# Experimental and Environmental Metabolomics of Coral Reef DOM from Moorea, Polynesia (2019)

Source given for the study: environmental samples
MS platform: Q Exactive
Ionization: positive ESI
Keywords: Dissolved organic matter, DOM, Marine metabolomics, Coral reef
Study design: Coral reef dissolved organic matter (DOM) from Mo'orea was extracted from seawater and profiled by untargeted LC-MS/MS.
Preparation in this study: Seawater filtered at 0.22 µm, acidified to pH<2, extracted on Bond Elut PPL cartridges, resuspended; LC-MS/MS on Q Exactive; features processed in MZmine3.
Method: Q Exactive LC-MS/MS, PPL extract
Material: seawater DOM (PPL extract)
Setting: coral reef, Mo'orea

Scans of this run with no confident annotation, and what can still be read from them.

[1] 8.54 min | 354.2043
**abundant** 107.0855 [C8H11+] 149.0962 [C10H13O+] 167.1067 [C10H15O2+] 203.0833
**less abundant** 79.0544 [C6H7+] 95.0492 [C6H7O+] 109.0648 [C7H9O+] 121.1012 [C9H13+] 127.0753 [C7H11O2+] 131.0856 [C10H11+] 135.1015 [C6H15O3+] 185.0728
**low abundance** 81.0700 [C6H9+] 83.0492 [C5H7O+] 85.0649 [C5H9O+] 91.0542 [C7H7+] 93.0699 [C7H9+] 95.0856 [C7H11+] 105.0699 [C8H9+] 123.0804 [C8H11O+] 127.0310 143.0621 145.0415 149.0599 [C9H9O2+] 165.0908 [C10H13O2+] 257.1899 [C18H25O+ loss of C2H4NNaO2] 319.1913 337.2166
Call: Likely formula C20H29NO3 ([M+Na]+, ion C20H29NNaO3+). Another ion of the same compound would help confirm this.

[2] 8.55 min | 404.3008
**abundant** 159.1170 [C12H15+] 173.1326 [C13H17+] 199.1482 [C15H19+] 217.1590 [C15H21O+] 235.1694
**less abundant** 93.0699 [C7H9+] 95.0856 [C7H11+] 97.0648 [C6H9O+] 105.0700 [C8H9+] 107.0856 [C8H11+] 111.0806 [C7H11O+] 119.0856 [C9H11+] 121.1012 [C9H13+] 126.0676 133.1012 [C10H13+] 143.0856 [C11H11+] 147.1169 [C11H15+] 153.0911 [C9H13O2+] 157.1014 [C12H13+] 161.0962 [C11H13O+] 161.1325 [C12H17+] 171.1171 [C13H15+] 175.1120 [C12H15O+] 177.1275 [C12H17O+] 187.1481 [C14H19+] 205.1589 [C14H21O+] 253.1799 279.0415
Call: Likely formula C21H38O6 ([M+NH4]+, ion C21H42NO6+).

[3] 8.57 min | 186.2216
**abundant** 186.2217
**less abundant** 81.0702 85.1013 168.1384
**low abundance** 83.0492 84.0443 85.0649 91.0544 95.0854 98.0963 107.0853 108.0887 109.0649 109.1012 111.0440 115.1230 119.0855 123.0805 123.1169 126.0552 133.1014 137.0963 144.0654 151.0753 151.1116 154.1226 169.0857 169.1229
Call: Ion formula C12H28N+; adduct and structure open.

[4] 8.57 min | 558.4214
**abundant** 117.0911 [C6H13O2+] 175.1330 [C9H19O3+]
**less abundant** 115.0754 [C6H11O2+] 233.1749 [C12H25O4+]
**low abundance** 97.0649 99.0805 [C6H11O+] 101.0962 135.1015 157.1225 159.1381 173.1178 251.1857 291.2166 [C15H31O5+] 309.2270 367.2701 447.3474 541.3950
Call: Tentatively PPG (9), CC(O)COC(C)COC(C)COC(C)COC(C)COC(C)COC(C)COC(C)COC(C)CO (C27H56O10, [M+NH4]+). Class: Organooxygen compounds.
Structure candidates for C27H56O10 [M+NH4]+, most likely first: PPG (9), CC(O)COC(C)COC(C)COC(C)COC(C)COC(C)COC(C)COC(C)COC(C)CO 67% | not listed 33%

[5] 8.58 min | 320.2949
**abundant** 91.0543 [C7H7+] 320.2951 [C21H38NO+ precursor]
**less abundant** 81.0701 [C6H9+] 136.1122 [C9H14N+] 165.1275 [C11H17O+] 183.1743 [C12H23O+] 209.1537 211.0964
**low abundance** 83.0857 [C6H11+] 93.0700 [C7H9+] 95.0856 [C7H11+] 97.1012 [C7H13+] 99.0442 103.0754 105.0699 [C8H9+] 107.0856 [C8H11+] 109.0649 [C7H9O+] 109.1013 [C8H13+] 111.1169 [C8H15+] 119.0855 [C9H11+] 121.0862 121.1011 [C9H13+] 123.1168 [C9H15+] 147.1169 [C11H15+] 155.0704 169.1223 212.2374 [C14H30N+] 228.2325 [C14H30NO+ loss of C7H8]
Call: Likely formula C21H38NO ([M]+, ion C21H38NO+). Class: Benzene and substituted derivatives.
Structure candidates for C21H38NO [M]+, most likely first: benzyl-(2-hydroxydodecyl)-dimethylazanium, CCCCCCCCCCC(O)C[N+](C)(C)Cc1ccccc1 9% | CCCCCCCCCCCC(O)[N+](C)(C)Cc1ccccc1 (in silico) 6% | not listed 85%

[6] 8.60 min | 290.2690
**abundant** 242.2481 [C15H32NO+ loss of CH4O2] 290.2694 [C16H36NO3+ precursor]
**less abundant** 105.0336
**low abundance** 81.0700 83.0857 85.1012 86.0603 [C4H8NO+] 88.0758 [C4H10NO+] 93.0698 95.0493 95.0856 109.0648 109.1013 111.0804 118.0863 [C5H12NO2+] 119.0492 121.1013 122.0813 [C4H12NO3+] 127.0755 [C7H11O2+] 130.1227 145.0860 [C7H13O3+] 150.1278 168.1385 254.2481 [C16H32NO+ loss of 2 H2O] 255.1401 272.1649 272.2595 [C16H34NO2+ loss of H2O] 273.1515
Call: Likely formula C16H35NO3 ([M+H]+, ion C16H36NO3+).

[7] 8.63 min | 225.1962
**abundant** 100.1121 [C6H14N+] 225.1963 [C13H25N2O+ precursor]
**low abundance** 81.0701 [C6H9+] 83.0857 [C6H11+] 93.0700 [C7H9+] 95.0855 [C7H11+] 97.0648 [C6H9O+] 99.0441 105.0337 [C7H5O+] 105.0699 [C8H9+] 107.0855 [C8H11+] 109.0649 [C7H9O+] 109.1012 [C8H13+] 111.0804 119.0857 [C9H11+] 121.0649 [C8H9O+] 121.1012 [C9H13+] 123.0806 133.1013 [C10H13+ loss of C3H12N2O] 137.0966 143.1178 [C7H15N2O+ loss of C6H10] 147.1170 [C11H15+ loss of C2H10N2O] 149.0598 149.0961 161.1327 [C12H17+ loss of CH8N2O] 165.1276 [C11H17O+ loss of C2H8N2] 193.1224 207.1377
Call: Tentatively Dicyclohexylurea, O=C(NC1CCCCC1)NC1CCCCC1 (C13H24N2O, [M+H]+).
Structure candidates for C13H24N2O [M+H]+, most likely first: Dicyclohexylurea, O=C(NC1CCCCC1)NC1CCCCC1 70% | not listed 30%

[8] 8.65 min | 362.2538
**abundant** 81.0701 [C6H9+] 85.0650 [C5H9O+] 91.0541 [C7H7+] 93.0700 [C7H9+] 95.0492 [C6H7O+] 95.0857 [C7H11+] 97.0651 [C6H9O+] 99.0443 [C5H7O2+] 107.0857 [C8H11+] 109.0649 [C7H9O+] 109.1013 [C8H13+] 111.0807 [C7H11O+] 113.0599 [C6H9O2+] 123.0805 [C8H11O+] 133.1012 [C10H13+] 139.0751 [C8H11O2+] 153.0911 [C9H13O2+] 155.0706 [C8H11O3+] 165.0910 [C10H13O2+] 193.1231 [C12H17O2+] 210.9616 211.1329 245.1365 263.2008 [C17H27O2+ loss of CH9NO4] 291.1955 [C18H27O3+ loss of H9NO3] 300.2899 327.1633 345.1710
Call: Tentative composition C18H36NO6+.

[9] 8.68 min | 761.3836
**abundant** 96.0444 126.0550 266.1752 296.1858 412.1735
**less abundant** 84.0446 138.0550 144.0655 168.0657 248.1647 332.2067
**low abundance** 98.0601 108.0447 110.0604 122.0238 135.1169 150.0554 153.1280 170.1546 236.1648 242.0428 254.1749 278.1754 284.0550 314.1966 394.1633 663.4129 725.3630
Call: Small ions: 168.0657 C8H10NO3+, 144.0655 C6H10NO3+, 138.0550 C7H8NO2+, 126.0550 C6H8NO2+, 98.0601 C5H8NO+, 96.0444 C5H6NO+, 84.0446 C4H6NO+. No confident formula. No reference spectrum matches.

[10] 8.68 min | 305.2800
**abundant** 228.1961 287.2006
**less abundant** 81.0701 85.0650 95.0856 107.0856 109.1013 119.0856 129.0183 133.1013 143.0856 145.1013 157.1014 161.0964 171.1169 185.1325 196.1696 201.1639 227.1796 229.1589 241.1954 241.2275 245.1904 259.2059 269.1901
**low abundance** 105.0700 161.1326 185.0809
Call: Tentative composition C16H37N2O3+. Another ion of the same compound would help confirm this.

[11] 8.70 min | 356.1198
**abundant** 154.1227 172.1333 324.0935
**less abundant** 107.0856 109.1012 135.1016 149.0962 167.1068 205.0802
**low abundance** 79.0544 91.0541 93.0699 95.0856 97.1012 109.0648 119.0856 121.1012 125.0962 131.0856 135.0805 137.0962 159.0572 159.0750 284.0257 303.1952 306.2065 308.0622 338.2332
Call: Losses from the precursor: CH4O to 324.0935. Small ions: 154.1227 C9H16NO+, 149.0962 C10H13O+, 135.1016 C6H15O3+, 109.1012 C8H13+, 107.0856 C8H11+. No confident formula. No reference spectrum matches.

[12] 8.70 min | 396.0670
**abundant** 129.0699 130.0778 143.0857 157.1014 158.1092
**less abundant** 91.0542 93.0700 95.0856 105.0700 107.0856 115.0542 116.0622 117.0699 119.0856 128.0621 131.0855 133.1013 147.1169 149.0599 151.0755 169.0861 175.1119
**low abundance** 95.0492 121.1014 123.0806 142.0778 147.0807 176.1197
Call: Small ions: 169.0861 C9H13O3+, 157.1014 C12H13+, 151.0755 C9H11O2+, 147.1169 C11H15+, 143.0857 C11H11+, 133.1013 C10H13+, 131.0855 C10H11+, 129.0699 C10H9+, 123.0806 C8H11O+, 121.1014 C9H13+, 119.0856 C9H11+, 117.0699 C9H9+, 115.0542 C9H7+, 107.0856 C8H11+, 105.0700 C8H9+, 95.0856 C7H11+, 95.0492 C6H7O+, 93.0700 C7H9+, 91.0542 C7H7+. Formula candidates: C11H20NNaO11P+ 0.17; C18H19ClNO5S+ 0.14. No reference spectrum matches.

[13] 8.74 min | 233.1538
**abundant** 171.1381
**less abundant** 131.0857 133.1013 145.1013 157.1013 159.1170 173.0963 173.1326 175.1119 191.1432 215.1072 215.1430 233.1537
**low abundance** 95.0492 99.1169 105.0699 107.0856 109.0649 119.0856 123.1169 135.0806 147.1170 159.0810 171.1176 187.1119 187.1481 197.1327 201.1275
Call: Ion formula C15H21O2+; adduct and structure open.

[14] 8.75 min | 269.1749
**abundant** 111.0441 [C6H7O2+]
**less abundant** 83.0493 [C5H7O+] 119.0856 [C9H11+] 121.1012 [C9H13+] 159.1169 [C12H15+] 219.1381 [C14H19O2+ loss of CH6O2]
**low abundance** 81.0701 93.0700 95.0855 99.0441 105.0699 107.0856 109.1012 115.0389 131.0856 133.1012 [C10H13+] 143.0703 [C7H11O3+] 149.0963 157.1013 [C12H13+] 161.0962 173.1326 [C13H17+ loss of C2H8O4] 177.0912 177.1273 179.1067 183.1169 [C14H15+ loss of CH10O4] 201.1274 [C14H17O+ loss of CH8O3] 233.1537 [C15H21O2+ loss of 2 H2O] 237.1486
Call: Likely formula C15H24O4 ([M+H]+, ion C15H25O4+).

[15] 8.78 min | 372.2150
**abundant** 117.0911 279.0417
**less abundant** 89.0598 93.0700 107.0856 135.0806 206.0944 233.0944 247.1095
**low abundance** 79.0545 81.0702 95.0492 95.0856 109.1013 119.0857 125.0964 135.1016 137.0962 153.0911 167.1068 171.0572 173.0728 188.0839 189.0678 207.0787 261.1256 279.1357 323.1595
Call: Small ions: 137.0962 C9H13O+, 135.1016 C6H15O3+, 135.0806 C9H11O+, 117.0911 C6H13O2+, 109.1013 C8H13+, 107.0856 C8H11+, 95.0856 C7H11+, 93.0700 C7H9+, 89.0598 C4H9O2+, 79.0545 C6H7+. No confident formula. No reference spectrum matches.

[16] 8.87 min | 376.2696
**abundant** 83.0858 [C6H11+] 95.0856 [C7H11+] 97.0650 [C6H9O+] 107.0856 [C8H11+] 109.0649 [C7H9O+] 111.0805 [C7H11O+] 125.0962 [C8H13O+] 143.1068 [C8H15O2+] 153.0912 [C9H13O2+] 155.1068 [C9H15O2+]
**less abundant** 81.0699 [C6H9+] 83.0494 [C5H7O+] 85.0650 [C5H9O+] 91.0541 [C7H7+] 93.0701 [C7H9+] 95.0491 [C6H7O+] 99.0441 [C5H7O2+] 109.1013 [C8H13+] 119.0856 [C9H11+] 121.1013 [C9H13+] 123.0804 [C8H11O+] 127.0754 [C7H11O2+] 129.0912 [C7H13O2+] 137.0962 [C9H13O+] 149.0966 [C10H13O+] 167.1071 [C10H15O2+] 173.1176 [C9H17O3+] 376.2650
Call: Likely formula C19H34O6 ([M+NH4]+, ion C19H38NO6+).

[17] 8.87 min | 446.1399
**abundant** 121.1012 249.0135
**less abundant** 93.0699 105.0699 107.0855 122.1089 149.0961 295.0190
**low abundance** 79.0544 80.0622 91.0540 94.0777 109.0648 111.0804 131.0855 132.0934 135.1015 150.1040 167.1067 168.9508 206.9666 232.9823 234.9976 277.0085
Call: Small ions: 149.0961 C10H13O+, 121.1012 C9H13+, 107.0855 C8H11+, 105.0699 C8H9+, 93.0699 C7H9+. No confident formula. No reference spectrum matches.

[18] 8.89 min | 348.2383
**abundant** 83.0857 [C6H11+] 91.0543 [C7H7+] 95.0856 [C7H11+] 111.0805 [C7H11O+] 153.0912 [C9H13O2+]
**less abundant** 81.0701 [C6H9+] 89.0598 [C4H9O2+] 107.0856 [C8H11+] 109.0649 [C7H9O+] 111.0442 [C6H7O2+] 123.0805 [C8H11O+] 125.0962 [C8H13O+] 129.0911 [C7H13O2+] 145.1225 [C8H17O2+] 151.0756 [C9H11O2+] 163.1331 [C8H19O3+] 169.0861 [C9H13O3+] 256.2635 312.3258
**low abundance** 93.0700 [C7H9+] 97.0649 [C6H9O+] 99.0441 [C5H7O2+] 119.0855 [C9H11+] 141.0910 [C8H13O2+] 175.1477 [C13H19+] 203.1433 [C14H19O+] 313.1817 331.1913
Call: Likely formula C17H30O6 ([M+NH4]+, ion C17H34NO6+).

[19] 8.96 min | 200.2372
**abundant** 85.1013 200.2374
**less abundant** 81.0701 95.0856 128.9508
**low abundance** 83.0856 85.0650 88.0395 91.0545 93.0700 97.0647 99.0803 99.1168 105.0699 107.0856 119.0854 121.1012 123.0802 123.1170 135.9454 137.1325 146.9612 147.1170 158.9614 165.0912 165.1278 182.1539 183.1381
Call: Ion formula C13H30N+; adduct and structure open.
